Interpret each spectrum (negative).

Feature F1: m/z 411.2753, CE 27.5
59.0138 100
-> Ion C23H39O6-, likely [M-H]- of C23H40O6; structure open.
Assigned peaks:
- 59.0138 C2H3O2-

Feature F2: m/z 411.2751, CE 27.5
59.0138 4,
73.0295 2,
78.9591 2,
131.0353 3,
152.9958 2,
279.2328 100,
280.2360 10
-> Neutral losses: C5H8O4 to 279.2328. Formula candidates: C23H39O6- (score 0.80, explains 63%).

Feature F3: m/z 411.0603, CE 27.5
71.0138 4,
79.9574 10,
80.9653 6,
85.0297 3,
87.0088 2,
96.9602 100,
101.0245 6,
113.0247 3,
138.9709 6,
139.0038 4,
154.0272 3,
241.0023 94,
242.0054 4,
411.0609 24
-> Ion C14H19O12S-, likely [M-H]- of C14H20O12S; structure open.
Assigned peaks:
- 71.0138 C3H3O2-
- 80.9653 HO3S-
- 96.9602 HO4S-
- 101.0245 C4H5O3-
- 138.9709 C2H3O5S-
- 241.0023 C6H9O8S- (loss of C8H10O4)
- 411.0609 C14H19O12S- (precursor)

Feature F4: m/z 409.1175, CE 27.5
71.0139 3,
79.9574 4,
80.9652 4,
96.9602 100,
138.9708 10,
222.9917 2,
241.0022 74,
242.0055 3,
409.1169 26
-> Ion C16H25O10S-, likely [M-H]- of C16H26O10S; structure open.
Assigned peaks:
- 96.9602 HO4S-
- 138.9708 C2H3O5S-
- 241.0022 C6H9O8S- (loss of C10H16O2)
- 409.1169 C16H25O10S- (precursor)

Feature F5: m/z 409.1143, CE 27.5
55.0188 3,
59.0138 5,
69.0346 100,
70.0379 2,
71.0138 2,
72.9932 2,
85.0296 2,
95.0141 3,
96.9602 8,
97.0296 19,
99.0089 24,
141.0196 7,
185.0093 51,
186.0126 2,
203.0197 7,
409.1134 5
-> Tentative composition C19H21O10-.
Assigned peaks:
- 59.0138 C2H3O2-
- 69.0346 C4H5O-
- 97.0296 C5H5O2-
- 99.0089 C4H3O3-
- 141.0196 C6H5O4-
- 185.0093 C7H5O6-
- 203.0197 C7H7O7-
- 409.1134 C19H21O10- (precursor)

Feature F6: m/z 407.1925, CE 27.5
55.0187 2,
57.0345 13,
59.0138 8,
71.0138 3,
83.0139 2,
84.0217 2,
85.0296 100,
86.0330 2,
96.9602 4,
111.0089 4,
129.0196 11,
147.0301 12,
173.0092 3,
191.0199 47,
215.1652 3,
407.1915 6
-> Low-mass fragments fit 147.0301 C5H7O5-, 129.0196 C5H5O4-, 85.0296 C4H5O2-, 59.0138 C2H3O2-, 57.0345 C3H5O-.

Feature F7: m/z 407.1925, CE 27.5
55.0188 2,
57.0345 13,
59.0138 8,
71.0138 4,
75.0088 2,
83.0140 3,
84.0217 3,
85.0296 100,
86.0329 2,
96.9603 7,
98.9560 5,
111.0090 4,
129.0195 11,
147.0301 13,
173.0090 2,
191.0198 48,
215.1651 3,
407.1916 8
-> Low-mass fragments fit 147.0301 C5H7O5-, 129.0195 C5H5O4-, 85.0296 C4H5O2-, 59.0138 C2H3O2-, 57.0345 C3H5O-.

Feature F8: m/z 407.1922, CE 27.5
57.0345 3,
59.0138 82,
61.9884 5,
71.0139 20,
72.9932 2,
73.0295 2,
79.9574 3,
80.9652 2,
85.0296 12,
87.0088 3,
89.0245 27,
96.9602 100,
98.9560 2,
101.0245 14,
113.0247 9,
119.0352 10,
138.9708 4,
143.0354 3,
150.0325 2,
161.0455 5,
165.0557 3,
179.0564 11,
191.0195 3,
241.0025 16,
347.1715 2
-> Tentative composition C18H31O10-.
Candidates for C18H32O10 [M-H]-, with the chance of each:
- 14% ascr#4, CC(=O)CCC(C)OC1OC(C)C(O)CC1OC1OC(CO)C(O)C(O)C1O
- 86% none of these
Assigned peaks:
- 59.0138 C2H3O2-
- 71.0139 C3H3O2-
- 85.0296 C4H5O2-
- 89.0245 C3H5O3-
- 101.0245 C4H5O3-
- 113.0247 C5H5O3-
- 119.0352 C4H7O4-
- 161.0455 C6H9O5-
- 179.0564 C6H11O6-

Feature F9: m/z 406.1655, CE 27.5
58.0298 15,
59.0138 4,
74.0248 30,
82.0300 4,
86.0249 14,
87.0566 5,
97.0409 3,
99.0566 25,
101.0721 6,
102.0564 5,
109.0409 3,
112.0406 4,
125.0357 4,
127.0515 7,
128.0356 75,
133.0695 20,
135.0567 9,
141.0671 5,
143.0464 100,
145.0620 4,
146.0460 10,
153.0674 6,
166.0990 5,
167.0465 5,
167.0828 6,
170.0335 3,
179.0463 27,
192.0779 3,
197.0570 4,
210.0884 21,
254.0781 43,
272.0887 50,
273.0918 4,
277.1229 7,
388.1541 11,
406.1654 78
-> [M-H]- of C16H29N3O7S; a weak lead is CCCCCC(O)SCC(NC(=O)CCC(N)C(=O)O)C(=O)NCC(=O)O or something close to it. Class: Carboxylic acids and derivatives.
Assigned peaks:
- 58.0298 C2H4NO-
- 74.0248 C2H4NO2-
- 86.0249 C3H4NO2-
- 87.0566 C3H7N2O-
- 99.0566 C4H7N2O-
- 101.0721 C4H9N2O-
- 102.0564 C4H8NO2-
- 112.0406 C5H6NO2-
- 125.0357 C5H5N2O2-
- 127.0515 C5H7N2O2-
- 128.0356 C5H6NO3-
- 133.0695 C6H13OS-
- 135.0567 C7H7N2O-
- 141.0671 C6H9N2O2-
- 143.0464 C5H7N2O3-
- 145.0620 C5H9N2O3-
- 146.0460 C5H8NO4-
- 153.0674 C7H9N2O2-
- 166.0990 C8H12N3O-
- 167.0465 C7H7N2O3-
- 167.0828 C8H11N2O2-
- 179.0463 C8H7N2O3-
- 197.0570 C8H9N2O4-
- 210.0884 C9H12N3O3- (loss of C7H16O4S)
- 254.0781 C10H12N3O5- (loss of C6H16O2S)
- 272.0887 C10H14N3O6- (loss of C6H14OS)
- 277.1229 C11H21N2O4S- (loss of C5H7NO3)
- 388.1541 C16H26N3O6S- (loss of H2O)
- 406.1654 C16H28N3O7S- (precursor)

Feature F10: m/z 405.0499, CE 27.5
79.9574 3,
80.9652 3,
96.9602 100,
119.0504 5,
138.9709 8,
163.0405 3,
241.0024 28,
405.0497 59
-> Ion C15H17O11S-, likely [M-H]- of C15H18O11S; structure open.
Assigned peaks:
- 96.9602 HO4S-
- 119.0504 C8H7O-
- 138.9709 C2H3O5S-
- 241.0024 C6H9O8S- (loss of C9H8O3)
- 405.0497 C15H17O11S- (precursor)

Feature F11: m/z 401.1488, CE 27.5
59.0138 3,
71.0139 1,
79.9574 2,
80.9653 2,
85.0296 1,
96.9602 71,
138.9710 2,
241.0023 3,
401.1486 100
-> Formula candidates: C16H25N4O6S- (score 0.08, explains 88%).

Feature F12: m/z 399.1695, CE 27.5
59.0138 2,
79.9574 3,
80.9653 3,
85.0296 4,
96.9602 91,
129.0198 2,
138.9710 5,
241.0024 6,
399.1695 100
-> Ion C16H31O9S-, likely [M-H]- of C16H32O9S; structure open. Class: Fatty Acyls.
Candidates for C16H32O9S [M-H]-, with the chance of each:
- 13% CCCCCCCCCCOC1OC(COS(=O)(=O)O)C(O)C(O)C1O (in silico)
- 7% CCCCCCCCCCOC1OC(CO)C(OS(=O)(=O)O)C(O)C1O (in silico)
- 80% none of these
Assigned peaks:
- 85.0296 C4H5O2-
- 96.9602 HO4S-
- 138.9710 C2H3O5S-
- 241.0024 C6H9O8S- (loss of C10H22O)
- 399.1695 C16H31O9S- (precursor)

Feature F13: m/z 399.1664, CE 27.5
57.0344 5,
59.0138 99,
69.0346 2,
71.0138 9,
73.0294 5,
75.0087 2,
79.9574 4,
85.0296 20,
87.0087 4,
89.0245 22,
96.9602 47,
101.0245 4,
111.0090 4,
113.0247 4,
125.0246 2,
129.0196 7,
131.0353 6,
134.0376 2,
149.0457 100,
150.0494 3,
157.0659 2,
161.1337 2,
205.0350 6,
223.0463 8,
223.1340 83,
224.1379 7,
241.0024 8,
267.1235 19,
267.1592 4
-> Ion C19H27O9-, likely [M-H]- of C19H28O9; structure open.
Assigned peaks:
- 57.0344 C3H5O-
- 59.0138 C2H3O2-
- 71.0138 C3H3O2-
- 73.0294 C3H5O2-
- 85.0296 C4H5O2-
- 87.0087 C3H3O3-
- 89.0245 C3H5O3-
- 101.0245 C4H5O3-
- 113.0247 C5H5O3-
- 129.0196 C5H5O4-
- 131.0353 C5H7O4-
- 149.0457 C5H9O5-
- 205.0350 C7H9O7- (loss of C12H18O2)
- 223.0463 C7H11O8- (loss of C12H16O)
- 223.1340 C13H19O3- (loss of C6H8O6)
- 267.1235 C14H19O5- (loss of C5H8O4)

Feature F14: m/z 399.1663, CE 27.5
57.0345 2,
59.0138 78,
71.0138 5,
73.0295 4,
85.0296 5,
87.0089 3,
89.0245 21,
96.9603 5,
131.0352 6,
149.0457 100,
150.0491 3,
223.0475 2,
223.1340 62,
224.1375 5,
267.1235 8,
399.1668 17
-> Ion C19H27O9-, likely [M-H]- of C19H28O9; structure open.
Assigned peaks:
- 59.0138 C2H3O2-
- 71.0138 C3H3O2-
- 85.0296 C4H5O2-
- 89.0245 C3H5O3-
- 131.0352 C5H7O4-
- 149.0457 C5H9O5-
- 223.1340 C13H19O3- (loss of C6H8O6)
- 267.1235 C14H19O5- (loss of C5H8O4)
- 399.1668 C19H27O9- (precursor)

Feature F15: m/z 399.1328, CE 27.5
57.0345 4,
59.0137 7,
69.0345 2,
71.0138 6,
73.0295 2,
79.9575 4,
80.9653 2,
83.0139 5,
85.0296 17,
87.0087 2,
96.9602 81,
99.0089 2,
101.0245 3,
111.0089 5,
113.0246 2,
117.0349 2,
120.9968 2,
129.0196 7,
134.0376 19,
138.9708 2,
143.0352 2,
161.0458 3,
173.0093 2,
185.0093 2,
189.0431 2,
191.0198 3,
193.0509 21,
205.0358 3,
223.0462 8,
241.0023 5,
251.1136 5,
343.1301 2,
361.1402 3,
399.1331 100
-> Low-mass fragments fit 129.0196 C5H5O4-, 111.0089 C5H3O3-, 85.0296 C4H5O2-, 83.0139 C4H3O2-, 71.0138 C3H3O2-, 59.0137 C2H3O2-. Formula candidates: C15H27O10S- (score 0.13, explains 94%).

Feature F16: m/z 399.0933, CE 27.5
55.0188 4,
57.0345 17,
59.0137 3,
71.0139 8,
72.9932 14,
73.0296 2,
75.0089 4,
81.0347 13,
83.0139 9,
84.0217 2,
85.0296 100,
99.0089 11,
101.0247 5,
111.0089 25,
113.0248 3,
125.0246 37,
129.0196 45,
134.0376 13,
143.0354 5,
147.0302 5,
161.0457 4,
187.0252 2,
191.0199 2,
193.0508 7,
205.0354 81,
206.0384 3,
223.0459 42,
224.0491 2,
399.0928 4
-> [M-H]- of C17H20O11; a weak lead is COc1cc(C=CC(=O)OC(C(=O)O)C(O)C(OC)C(O)C(=O)O)ccc1O or something close to it.
Candidates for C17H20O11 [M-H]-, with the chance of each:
- 23% COc1cc(C=CC(=O)OC(C(=O)O)C(O)C(OC)C(O)C(=O)O)ccc1O
- 77% none of these
Assigned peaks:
- 55.0188 C3H3O-
- 57.0345 C3H5O-
- 71.0139 C3H3O2-
- 72.9932 C2HO3-
- 75.0089 C2H3O3-
- 81.0347 C5H5O-
- 83.0139 C4H3O2-
- 85.0296 C4H5O2-
- 99.0089 C4H3O3-
- 101.0247 C4H5O3-
- 111.0089 C5H3O3-
- 125.0246 C6H5O3-
- 129.0196 C5H5O4-
- 134.0376 C8H6O2-•
- 143.0354 C6H7O4-
- 147.0302 C5H7O5-
- 193.0508 C10H9O4-
- 205.0354 C7H9O7- (loss of C10H10O4)
- 223.0459 C7H11O8- (loss of C10H8O3)
- 399.0928 C17H19O11- (precursor)

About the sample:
Source given for the study: Pithecellobium dulce
Mass spectrometer: Q Exactive
Study: Reference metabolome of Pithecellobium dulce, several tissues, redundant spectra removed
